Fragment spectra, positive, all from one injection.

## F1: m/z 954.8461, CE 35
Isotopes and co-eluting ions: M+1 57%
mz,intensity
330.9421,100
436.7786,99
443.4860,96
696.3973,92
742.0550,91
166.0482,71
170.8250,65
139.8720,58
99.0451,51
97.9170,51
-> Tentative composition C61H112NO6+. Much of the strong signal is not assigned to this ion. tR 12.6 min.

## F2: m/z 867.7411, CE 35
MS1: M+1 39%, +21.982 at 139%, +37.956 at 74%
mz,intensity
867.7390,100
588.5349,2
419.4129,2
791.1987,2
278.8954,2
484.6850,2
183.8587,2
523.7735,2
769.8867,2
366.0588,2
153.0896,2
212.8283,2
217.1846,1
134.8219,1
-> Tentative composition C56H99O6+. This scan alone may not settle the call. tR 12.7 min.

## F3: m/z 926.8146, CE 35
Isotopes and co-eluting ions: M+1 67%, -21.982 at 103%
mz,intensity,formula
627.5336,100,C41H71O4+
577.5180,89,C37H69O4+
653.5481,51,C43H73O4+
603.5332,47,C39H71O4+
95.0851,44,C7H11+
315.2675,33,C22H35O+
625.5182,25,C41H69O4+
109.1007,19,C8H13+
305.2414,14,
284.8156,13,
156.1803,13,
143.0450,12,
135.1165,12,C10H15+
119.0851,12,C9H11+
-> Tentative composition C59H108NO6+. tR 12.7 min.

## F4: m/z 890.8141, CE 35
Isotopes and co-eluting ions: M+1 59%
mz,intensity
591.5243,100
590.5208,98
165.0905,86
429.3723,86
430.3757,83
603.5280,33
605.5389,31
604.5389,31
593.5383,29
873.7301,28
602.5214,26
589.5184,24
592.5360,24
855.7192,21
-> Tentative composition C56H108NO6+. tR 12.6 min.

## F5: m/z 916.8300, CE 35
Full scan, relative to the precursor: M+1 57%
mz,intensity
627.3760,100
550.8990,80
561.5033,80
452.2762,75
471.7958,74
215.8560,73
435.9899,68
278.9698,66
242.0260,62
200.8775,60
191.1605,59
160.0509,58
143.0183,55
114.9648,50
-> Tentative composition C58H110NO6+. This scan alone may not settle the call. Much of the strong signal is not assigned to this ion. tR 12.7 min.

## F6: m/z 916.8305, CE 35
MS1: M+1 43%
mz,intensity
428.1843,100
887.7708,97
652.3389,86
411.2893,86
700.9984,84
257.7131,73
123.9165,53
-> Tentative composition C58H110NO6+. Much of the strong signal is not assigned to this ion. tR 12.5 min.

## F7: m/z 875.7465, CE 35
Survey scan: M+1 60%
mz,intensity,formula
165.0907,100,C10H13O2+
429.3721,51,C29H49O2+
447.3826,5,C29H51O3+
205.1219,4,C13H17O2+
163.1115,2,
137.0958,2,
177.0907,2,
-> Tentative composition C56H100NaO5+. This ion alone may not settle the call. tR 12.7 min.

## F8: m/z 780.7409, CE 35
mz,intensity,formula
521.4908,100,C34H65O3+
509.4919,85,C33H65O3+
775.1768,22,
507.4753,22,C33H63O3+
423.9719,19,
513.4279,17,
252.8294,17,
535.5098,16,
550.4929,16,
318.0443,16,
493.4564,15,
302.7408,14,
85.1009,14,C6H13+
222.9944,13,
-> Tentative composition C49H98NO5+. tR 12.6 min.

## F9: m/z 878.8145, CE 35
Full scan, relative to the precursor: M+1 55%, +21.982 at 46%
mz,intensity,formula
133.0855,100,
165.0904,48,C10H13O2+
177.1116,47,
166.0939,40,
117.0905,26,C6H13O2+
221.1378,19,
302.7932,15,
243.8382,15,
265.1640,15,C12H25O6+
131.0693,15,C6H11O3+
729.9426,14,
572.2517,14,
762.6684,14,C48H90O6+•
148.8462,12,
-> Tentative composition C55H108NO6+. tR 12.7 min.

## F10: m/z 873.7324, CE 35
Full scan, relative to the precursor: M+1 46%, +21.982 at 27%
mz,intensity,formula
165.0905,100,C10H13O2+
427.3565,70,C29H47O2+
429.3722,50,C29H49O2+
549.4286,26,C37H57O3+
205.1219,23,C13H17O2+
203.1066,14,C13H15O2+
873.7251,12,C58H97O5+ precursor
217.1224,9,C14H17O2+
189.0905,9,C12H13O2+
371.2961,8,
175.0751,8,C11H11O2+
151.0749,8,C9H11O2+
450.4962,7,
833.3123,7,
-> Tentative composition C58H97O5+. tR 12.6 min.

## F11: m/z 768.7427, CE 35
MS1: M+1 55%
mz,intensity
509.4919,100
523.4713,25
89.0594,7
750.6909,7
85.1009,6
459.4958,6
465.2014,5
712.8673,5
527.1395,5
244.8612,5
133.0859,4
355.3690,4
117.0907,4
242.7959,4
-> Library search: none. No confident formula. Fragments with one fitting formula: 89.0594 C4H9O2+, 85.1009 C6H13+. tR 12.7 min.

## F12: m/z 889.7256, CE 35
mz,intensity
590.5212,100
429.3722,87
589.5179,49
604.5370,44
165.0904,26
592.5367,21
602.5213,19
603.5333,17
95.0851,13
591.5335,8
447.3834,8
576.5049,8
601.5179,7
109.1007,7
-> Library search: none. No confident formula. Fragments with one fitting formula: 109.1007 C8H13+, 95.0851 C7H11+. The spectrum may be mixed. tR 12.7 min.

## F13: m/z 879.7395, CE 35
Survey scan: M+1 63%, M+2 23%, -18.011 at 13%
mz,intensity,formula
879.7389,100,C55H100NaO6+ precursor
133.0854,5,
623.4994,3,C39H68NaO4+
597.4842,3,
177.1113,3,
577.5184,2,C37H69O4+
117.0908,1,C6H13O2+
599.4996,1,
601.5143,1,C37H70NaO4+
165.0906,1,C10H13O2+
517.7964,1,
433.4328,1,
109.1007,1,C8H13+
422.9673,1,
-> C55H100NaO6+; most likely C55H100O6 as [M+Na]+. No structure assigned. Likely class: Glycerolipids. This scan alone may not settle the call. tR 12.5 min.

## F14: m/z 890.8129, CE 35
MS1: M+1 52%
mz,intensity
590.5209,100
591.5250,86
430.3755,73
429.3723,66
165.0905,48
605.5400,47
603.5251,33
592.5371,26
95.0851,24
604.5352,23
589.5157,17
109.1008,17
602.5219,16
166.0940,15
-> Tentative composition C56H108NO6+. tR 12.7 min.

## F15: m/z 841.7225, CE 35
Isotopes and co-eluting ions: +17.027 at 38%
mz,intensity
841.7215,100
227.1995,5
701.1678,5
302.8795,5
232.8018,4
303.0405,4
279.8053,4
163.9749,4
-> Tentative composition C52H98NaO6+. This scan alone may not settle the call. tR 12.7 min.

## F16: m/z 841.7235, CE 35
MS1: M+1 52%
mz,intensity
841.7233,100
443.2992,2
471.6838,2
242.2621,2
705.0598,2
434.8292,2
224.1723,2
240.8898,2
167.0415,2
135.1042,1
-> Tentative composition C52H98NaO6+. This scan alone may not settle the call. tR 12.7 min.

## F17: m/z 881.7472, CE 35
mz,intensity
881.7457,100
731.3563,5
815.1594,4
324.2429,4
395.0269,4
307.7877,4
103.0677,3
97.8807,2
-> Tentative composition C55H100NaO6+. The selected precursor is its M+2 isotope peak. tR 12.5 min.

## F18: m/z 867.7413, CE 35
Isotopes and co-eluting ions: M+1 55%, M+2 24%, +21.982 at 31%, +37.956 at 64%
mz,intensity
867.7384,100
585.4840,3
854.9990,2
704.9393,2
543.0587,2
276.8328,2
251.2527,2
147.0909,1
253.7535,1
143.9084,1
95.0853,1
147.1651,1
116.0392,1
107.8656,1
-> Tentative composition C56H99O6+. This scan alone may not settle the call. tR 12.6 min.

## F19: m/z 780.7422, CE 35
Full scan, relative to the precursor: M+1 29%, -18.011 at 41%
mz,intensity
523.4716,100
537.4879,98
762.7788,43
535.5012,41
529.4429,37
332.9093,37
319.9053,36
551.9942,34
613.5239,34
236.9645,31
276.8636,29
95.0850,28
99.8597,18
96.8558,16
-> Tentative composition C49H98NO5+. tR 12.7 min.

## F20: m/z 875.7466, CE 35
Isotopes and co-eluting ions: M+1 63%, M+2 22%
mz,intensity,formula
165.0907,100,C10H13O2+
429.3720,37,C29H49O2+
205.1219,4,
447.3825,3,
137.0957,2,
163.1114,2,
-> Tentative composition C58H99O5+. This ion alone may not settle the call. tR 12.7 min.

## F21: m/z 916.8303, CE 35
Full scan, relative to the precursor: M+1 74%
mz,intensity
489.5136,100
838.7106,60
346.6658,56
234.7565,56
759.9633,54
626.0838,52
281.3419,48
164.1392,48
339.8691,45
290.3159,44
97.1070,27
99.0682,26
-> Tentative composition C58H110NO6+. This scan alone may not settle the call. Much of the strong signal is not assigned to this ion. tR 12.7 min.

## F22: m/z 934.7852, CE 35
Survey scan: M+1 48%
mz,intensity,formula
429.3721,100,C29H49O2+
165.0904,46,C10H13O2+
447.3825,9,C29H51O3+
179.0696,7,C10H11O3+
443.3513,7,C29H47O3+
205.1218,5,C13H17O2+
163.1111,4,
301.1815,3,
233.1526,2,
177.0899,2,
871.7297,2,
149.0959,2,
827.6668,2,
191.1063,2,
-> Tentatively Cc1c(C)c2c(c(C)c1O)CC(CC(=O)OC1Cc3c(C)c(O)c(C)c(C)c3OC1(C)CCCC(C)CCCC(C)CCCC(C)C)C(C)(CCCC(C)CCCC(C)CCCC(C)C)O2 or a related isomer (C60H100O6, [M+NH4]+). Likely class: Prenol lipids. tR 12.7 min.
Ranked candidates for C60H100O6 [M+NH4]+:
  Cc1c(C)c2c(c(C)c1O)CC(CC(=O)OC1Cc3c(C)c(O)c(C)c(C)c3OC1(C)CCCC(C)CCCC(C)CCCC(C)C)C(C)(CCCC(C)CCCC(C)CCCC(C)C)O2 (46%)
  other (54%)

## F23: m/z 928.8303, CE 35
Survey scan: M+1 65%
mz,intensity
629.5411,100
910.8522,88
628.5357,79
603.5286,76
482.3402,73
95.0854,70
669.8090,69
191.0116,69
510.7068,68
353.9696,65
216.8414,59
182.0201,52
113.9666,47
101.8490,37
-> Tentative composition C59H110NO6+. tR 12.6 min.

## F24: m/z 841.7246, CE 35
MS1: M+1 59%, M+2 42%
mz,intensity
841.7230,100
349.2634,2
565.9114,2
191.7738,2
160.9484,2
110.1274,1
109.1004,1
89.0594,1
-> Ion formula C52H98NaO6+; adduct and structure open. This scan alone may not settle the call. tR 12.6 min.

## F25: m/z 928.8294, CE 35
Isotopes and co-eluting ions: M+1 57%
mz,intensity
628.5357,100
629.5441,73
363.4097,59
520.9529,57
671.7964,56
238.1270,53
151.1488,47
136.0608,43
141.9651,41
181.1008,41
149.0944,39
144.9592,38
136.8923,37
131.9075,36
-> Tentative composition C59H110NO6+. tR 12.6 min.

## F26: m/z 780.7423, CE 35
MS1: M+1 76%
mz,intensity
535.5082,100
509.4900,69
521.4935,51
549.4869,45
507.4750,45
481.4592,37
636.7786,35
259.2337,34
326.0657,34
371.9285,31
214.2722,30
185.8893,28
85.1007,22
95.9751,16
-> Tentative composition C49H98NO5+. tR 12.7 min.

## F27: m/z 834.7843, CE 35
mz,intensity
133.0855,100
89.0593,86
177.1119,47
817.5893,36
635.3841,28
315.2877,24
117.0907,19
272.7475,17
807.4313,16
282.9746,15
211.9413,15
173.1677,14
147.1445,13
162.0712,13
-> Tentative composition C53H102NO5+. The selected precursor is its M+2 isotope peak. The spectrum may be mixed. tR 12.7 min.

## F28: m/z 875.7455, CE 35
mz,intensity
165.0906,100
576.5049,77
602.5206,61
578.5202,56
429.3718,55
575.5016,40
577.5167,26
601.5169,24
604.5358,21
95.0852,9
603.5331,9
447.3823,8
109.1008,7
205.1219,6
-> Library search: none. No confident formula. Fragments with one fitting formula: 109.1008 C8H13+, 95.0852 C7H11+. The spectrum may be mixed. tR 12.5 min.

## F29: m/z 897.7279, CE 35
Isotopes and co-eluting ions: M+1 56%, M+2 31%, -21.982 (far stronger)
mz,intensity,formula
469.3647,100,
897.7275,10,C55H102KO6+ precursor
451.3547,8,
203.0673,5,C7H16KO4+
469.4106,5,
469.4483,3,
-> Tentative composition C55H102KO6+. tR 12.6 min.

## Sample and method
Organism: Homo sapiens
Mass spectrometer: Obitrap ID-X Tribrid
Sample metadata: material: tibial bone; method: reversed-phase C18, positive ESI, lipidomics; decomposition stage: Skeletonised; time: 219 days post-mortem; clinical group: deceased body donor
Title: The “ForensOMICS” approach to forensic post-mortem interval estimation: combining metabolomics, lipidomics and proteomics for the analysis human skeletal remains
